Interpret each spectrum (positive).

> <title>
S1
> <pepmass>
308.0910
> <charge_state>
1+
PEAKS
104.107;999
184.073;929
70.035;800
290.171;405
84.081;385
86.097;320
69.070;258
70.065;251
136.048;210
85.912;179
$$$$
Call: Small ions: 104.107 C5H14NO+, 86.097 C5H12N+, 84.081 C5H10N+, 70.065 C4H8N+, 69.070 C5H9+. Often a marker: 104.107 (choline), 84.081 (lysine or pipecolate immonium), 70.065 (proline immonium); isomers are possible. Elutes at 190 s.

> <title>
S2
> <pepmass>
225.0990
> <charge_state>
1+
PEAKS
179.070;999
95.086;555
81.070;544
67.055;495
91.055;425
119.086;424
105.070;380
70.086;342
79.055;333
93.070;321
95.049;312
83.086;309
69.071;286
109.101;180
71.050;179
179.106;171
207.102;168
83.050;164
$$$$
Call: Probably not a sample metabolite as such: calcium adduct ion, CaC5H19N3O4+. Elutes at 190 s.

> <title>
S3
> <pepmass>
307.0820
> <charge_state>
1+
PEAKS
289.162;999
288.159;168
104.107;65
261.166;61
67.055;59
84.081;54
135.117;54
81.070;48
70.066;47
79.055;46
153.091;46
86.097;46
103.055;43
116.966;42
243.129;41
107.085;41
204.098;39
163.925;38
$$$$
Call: Small ions: 135.117 C10H15+, 104.107 C5H14NO+, 84.081 C5H10N+, 67.055 C5H7+. Elutes at 190 s.

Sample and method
Organism or sample type: Papio
Acquired on: Q Exactive
Preparation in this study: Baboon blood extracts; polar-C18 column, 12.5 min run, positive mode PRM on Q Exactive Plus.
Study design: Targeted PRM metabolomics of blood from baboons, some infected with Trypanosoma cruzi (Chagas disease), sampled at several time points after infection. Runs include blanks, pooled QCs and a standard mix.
Material: blood
Method: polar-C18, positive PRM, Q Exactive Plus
Title: Massive UTEP BB Pos PRM 04192019
